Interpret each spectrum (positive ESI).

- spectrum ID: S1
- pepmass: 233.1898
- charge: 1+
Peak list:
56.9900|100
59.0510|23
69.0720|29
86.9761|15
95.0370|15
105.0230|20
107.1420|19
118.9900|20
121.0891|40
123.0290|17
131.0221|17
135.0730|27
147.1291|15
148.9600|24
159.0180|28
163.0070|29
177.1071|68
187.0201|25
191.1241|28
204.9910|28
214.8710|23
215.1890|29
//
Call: Formula: undetermined. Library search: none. Retention time: 32.6 min.

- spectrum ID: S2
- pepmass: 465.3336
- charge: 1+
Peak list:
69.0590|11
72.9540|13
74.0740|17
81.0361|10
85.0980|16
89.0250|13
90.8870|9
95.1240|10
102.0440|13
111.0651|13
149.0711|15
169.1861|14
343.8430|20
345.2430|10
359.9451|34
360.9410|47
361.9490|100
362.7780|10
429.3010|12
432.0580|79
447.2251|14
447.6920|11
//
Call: Best ion formula, uncertain: C26H50KO4+. This ion alone may not settle the call. Much of the strong signal is not assigned to this ion. Retention time: 32.6 min.

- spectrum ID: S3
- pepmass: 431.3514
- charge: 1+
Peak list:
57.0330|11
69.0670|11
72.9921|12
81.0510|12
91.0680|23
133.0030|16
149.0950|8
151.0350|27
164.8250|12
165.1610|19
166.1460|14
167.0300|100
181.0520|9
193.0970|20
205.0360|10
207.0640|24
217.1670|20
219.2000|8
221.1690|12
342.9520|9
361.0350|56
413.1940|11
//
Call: Formula: undetermined. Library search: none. Retention time: 32.6 min.

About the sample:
Source: Homo sapiens
MS platform: Orbitrap Eclipse
Material: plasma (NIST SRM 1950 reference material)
Method: MS/MS in quadrupole linear ion trap
Study: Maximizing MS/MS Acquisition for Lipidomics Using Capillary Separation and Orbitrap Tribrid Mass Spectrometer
Tags: lipidomics, nanoLC, tribrid instrument
MassIVE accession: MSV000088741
